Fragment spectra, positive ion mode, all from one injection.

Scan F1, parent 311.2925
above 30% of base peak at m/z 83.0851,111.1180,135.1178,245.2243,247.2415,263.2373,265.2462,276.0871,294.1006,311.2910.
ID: Ion formula probably C20H39O2+. Much of the strong signal is not assigned to this ion. It comes off at 25 s.

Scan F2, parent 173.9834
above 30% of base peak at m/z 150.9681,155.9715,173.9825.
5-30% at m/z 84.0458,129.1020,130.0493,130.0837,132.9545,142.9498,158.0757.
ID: Likely inorganic or metal-containing ion. A better scan would help confirm this. Estimated probability 0.78. It comes off at 26 s.

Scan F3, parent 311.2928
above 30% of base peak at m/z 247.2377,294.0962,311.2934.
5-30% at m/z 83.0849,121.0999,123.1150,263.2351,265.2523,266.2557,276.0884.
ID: Ion formula probably C20H39O2+. It comes off at 26 s.

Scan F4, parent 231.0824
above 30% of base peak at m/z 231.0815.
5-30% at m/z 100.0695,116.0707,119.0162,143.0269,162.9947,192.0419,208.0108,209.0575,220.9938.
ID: Ion formula probably C8H16NaO6+. Another ion of the same compound would help confirm this. It comes off at 26 s.

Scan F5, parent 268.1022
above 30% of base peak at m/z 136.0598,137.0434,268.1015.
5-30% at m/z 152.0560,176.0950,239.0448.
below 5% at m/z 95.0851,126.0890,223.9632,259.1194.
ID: [M+H]+ of C10H13N5O4, probably Adenosine, Nc1ncnc2c1ncn2C1OC(CO)C(O)C1O. Likely class: Purine nucleosides. Estimated probability 0.82. It comes off at 26 s.
Peaks: 268.1015: precursor | 152.0560: C5H6N5O+ (C5H8O3 lost) | 136.0598: C4H10NO4+ (C6H4N4 lost)
Candidates for C10H13N5O4 [M+H]+, with the chance of each: Adenosine, Nc1ncnc2c1ncn2C1OC(CO)C(O)C1O (0.82) | something else (0.18)

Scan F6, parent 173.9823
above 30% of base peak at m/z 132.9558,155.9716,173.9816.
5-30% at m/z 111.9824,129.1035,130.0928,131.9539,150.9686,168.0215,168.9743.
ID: Likely inorganic or metal-containing ion. A better scan would help confirm this. Estimated probability 0.62. It comes off at 27 s.

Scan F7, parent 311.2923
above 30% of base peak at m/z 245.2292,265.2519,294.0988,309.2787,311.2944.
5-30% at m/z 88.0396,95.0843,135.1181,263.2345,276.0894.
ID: A weak lead: FA 18:1 ethyl ester, C20H38O2, [M+H]+. It comes off at 27 s.

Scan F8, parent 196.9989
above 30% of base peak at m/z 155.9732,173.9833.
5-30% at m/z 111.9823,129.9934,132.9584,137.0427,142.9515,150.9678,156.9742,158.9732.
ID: Likely inorganic or metal-containing ion. Estimated probability 0.80. It comes off at 27 s.

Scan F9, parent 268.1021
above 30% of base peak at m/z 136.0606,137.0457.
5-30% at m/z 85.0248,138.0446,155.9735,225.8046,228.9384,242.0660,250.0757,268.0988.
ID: Ion formula probably C10H14N5O4+. Estimated probability 0.68. It comes off at 28 s.
Peaks: 137.0457: C5H5N4O+ (C5H9NO3 lost)

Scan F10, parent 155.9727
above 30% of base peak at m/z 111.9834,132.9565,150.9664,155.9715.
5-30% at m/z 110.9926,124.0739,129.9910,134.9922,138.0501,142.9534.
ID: Likely inorganic or metal-containing ion. Estimated probability 0.80. It comes off at 29 s.

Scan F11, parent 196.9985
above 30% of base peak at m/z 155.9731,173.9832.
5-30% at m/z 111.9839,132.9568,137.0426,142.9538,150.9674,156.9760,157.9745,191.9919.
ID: Likely inorganic or metal-containing ion. Estimated probability 0.80. It comes off at 29 s.

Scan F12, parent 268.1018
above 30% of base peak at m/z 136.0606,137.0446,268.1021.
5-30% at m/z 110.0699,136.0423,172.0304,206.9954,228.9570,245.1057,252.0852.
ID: Ion formula probably C10H14N5O4+. A better scan would help confirm this. Estimated probability 0.83. It comes off at 30 s.
Peaks: 268.1021: precursor | 137.0446: C5H5N4O+ (C5H9NO3 lost) | 110.0699: C5H8N3+ (C5H6N2O4 lost)
Candidates for C10H13N5O4 [M+H]+, with the chance of each: Adenosine, Nc1ncnc2c1ncn2C1OC(CO)C(O)C1O (0.19) | Nc1nc(=O)c2ncn(C3OC(CO)CC3O)c2[nH]1 (0.08) | Oxetanocin G, N=c1nc(O)c2ncn(C3OC(CO)C3CO)c2[nH]1 (0.04) | something else (0.69)

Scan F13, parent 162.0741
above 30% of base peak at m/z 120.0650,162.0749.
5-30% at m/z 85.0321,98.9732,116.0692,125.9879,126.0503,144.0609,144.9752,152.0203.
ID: C6H12NO4+; most likely C6H11NO4 as [M+H]+. No structure assigned. A better scan would help confirm this. Estimated probability 0.87. It comes off at 30 s.
Peaks: 162.0749: precursor | 120.0650: C4H10NO3+ (C2H2O lost) | 116.0692: C5H10NO2+ (CH2O2 lost)

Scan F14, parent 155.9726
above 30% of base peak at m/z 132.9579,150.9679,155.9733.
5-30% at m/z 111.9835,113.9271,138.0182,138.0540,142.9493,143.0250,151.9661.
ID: Likely inorganic or metal-containing ion. Estimated probability 0.80. It comes off at 31 s.

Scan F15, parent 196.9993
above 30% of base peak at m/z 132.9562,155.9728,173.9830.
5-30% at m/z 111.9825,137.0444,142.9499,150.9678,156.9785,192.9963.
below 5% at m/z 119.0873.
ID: Likely inorganic or metal-containing ion. Estimated probability 0.80. It comes off at 31 s.

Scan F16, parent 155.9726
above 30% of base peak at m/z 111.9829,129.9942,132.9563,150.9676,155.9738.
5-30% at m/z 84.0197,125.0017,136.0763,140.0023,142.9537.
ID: Likely inorganic or metal-containing ion. Estimated probability 0.80. It comes off at 32 s.

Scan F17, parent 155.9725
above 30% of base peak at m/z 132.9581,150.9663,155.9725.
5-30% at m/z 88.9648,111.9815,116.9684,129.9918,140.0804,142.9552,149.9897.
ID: Likely inorganic or metal-containing ion. Estimated probability 0.80. It comes off at 33 s.

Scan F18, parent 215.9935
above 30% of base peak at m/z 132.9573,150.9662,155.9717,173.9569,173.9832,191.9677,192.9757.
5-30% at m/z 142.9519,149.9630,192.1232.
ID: Likely inorganic or metal-containing ion. A better scan would help confirm this. Estimated probability 0.77. It comes off at 35 s.

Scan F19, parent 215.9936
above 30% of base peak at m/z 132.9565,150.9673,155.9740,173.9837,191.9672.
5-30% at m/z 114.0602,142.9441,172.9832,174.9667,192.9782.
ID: Likely inorganic or metal-containing ion. A better scan would help confirm this. Estimated probability 0.77. It comes off at 35 s.

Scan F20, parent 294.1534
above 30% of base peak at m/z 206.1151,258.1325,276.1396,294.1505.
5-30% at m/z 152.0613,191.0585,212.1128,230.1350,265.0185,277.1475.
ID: Neutral losses: 2 H2O to 258.1325, CH2O2 + H2O to 230.1350. No confident formula. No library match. It comes off at 37 s.

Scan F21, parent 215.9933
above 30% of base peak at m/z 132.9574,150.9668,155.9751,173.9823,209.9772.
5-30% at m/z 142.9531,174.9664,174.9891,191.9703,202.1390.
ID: Likely inorganic or metal-containing ion. A better scan would help confirm this. Estimated probability 0.78. It comes off at 37 s.

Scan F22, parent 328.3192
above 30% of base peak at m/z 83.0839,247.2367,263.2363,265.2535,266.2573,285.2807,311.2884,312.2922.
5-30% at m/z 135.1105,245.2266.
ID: Ion formula probably C20H42NO2+. Much of the strong signal is not assigned to this ion. It comes off at 39 s.

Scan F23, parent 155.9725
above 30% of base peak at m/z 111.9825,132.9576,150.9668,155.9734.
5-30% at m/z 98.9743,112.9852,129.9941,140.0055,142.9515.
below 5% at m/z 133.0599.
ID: Likely inorganic or metal-containing ion. Estimated probability 0.80. It comes off at 39 s.

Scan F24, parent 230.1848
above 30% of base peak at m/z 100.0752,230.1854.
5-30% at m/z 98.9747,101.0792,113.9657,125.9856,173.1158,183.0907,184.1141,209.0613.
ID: Ion formula probably C11H24N3O2+. A better scan would help confirm this. It comes off at 41 s.

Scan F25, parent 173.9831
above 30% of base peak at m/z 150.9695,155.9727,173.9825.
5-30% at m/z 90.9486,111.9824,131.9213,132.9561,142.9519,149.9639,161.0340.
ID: Likely inorganic or metal-containing ion. Estimated probability 0.80. It comes off at 42 s.

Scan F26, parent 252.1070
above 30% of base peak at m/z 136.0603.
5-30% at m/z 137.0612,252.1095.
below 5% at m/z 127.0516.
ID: C10H14N5O3+; most likely C10H13N5O3 as [M+H]+. No structure assigned. A better scan would help confirm this. Estimated probability 0.79. It comes off at 42 s.
Peaks: 252.1095: precursor | 136.0603: C5H6N5+ (C5H8O3 lost)
Candidates for C10H13N5O3 [M+H]+, with the chance of each: cordycepin, Nc1ncnc2c1ncn2C1OC(CO)CC1O (0.10) | 5'-deoxyadenosine, CC1OC(n2cnc3c(N)ncnc32)C(O)C1O (0.07) | Deoxyadenosine, Nc1ncnc2c1ncn2C1CC(O)C(CO)O1 (0.04) | something else (0.79)

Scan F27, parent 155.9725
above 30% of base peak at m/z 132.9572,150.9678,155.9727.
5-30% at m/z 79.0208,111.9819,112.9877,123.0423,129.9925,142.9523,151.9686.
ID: Likely inorganic or metal-containing ion. Estimated probability 0.80. It comes off at 42 s.

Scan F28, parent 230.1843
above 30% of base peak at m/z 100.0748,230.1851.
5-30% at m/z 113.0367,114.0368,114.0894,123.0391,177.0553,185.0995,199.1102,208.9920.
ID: Ion formula probably C11H24N3O2+. A better scan would help confirm this. It comes off at 42 s.

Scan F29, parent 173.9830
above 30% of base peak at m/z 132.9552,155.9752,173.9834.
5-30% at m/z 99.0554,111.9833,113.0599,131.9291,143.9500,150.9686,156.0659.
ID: Likely inorganic or metal-containing ion. A better scan would help confirm this. Estimated probability 0.78. It comes off at 43 s.

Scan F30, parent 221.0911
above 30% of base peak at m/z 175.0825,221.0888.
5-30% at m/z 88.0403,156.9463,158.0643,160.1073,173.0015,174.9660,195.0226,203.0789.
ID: Neutral losses: H2O to 203.0789. By mass alone: 88.0403 C3H6NO2+. No confident formula. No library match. It comes off at 43 s.

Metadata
Organism: Mus musculus
Instrument: maXis
Preparation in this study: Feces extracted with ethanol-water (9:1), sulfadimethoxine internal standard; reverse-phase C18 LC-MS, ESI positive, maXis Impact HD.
Health: NASH,lean, adenomas
Method: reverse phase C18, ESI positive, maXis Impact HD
Strain: C57Bl/6
Material: feces
Antibiotics: none
Extract: ethanol-water (9:1)
Treatment: normal chow diet
Genotype: wild type
Time: 11 months
Project: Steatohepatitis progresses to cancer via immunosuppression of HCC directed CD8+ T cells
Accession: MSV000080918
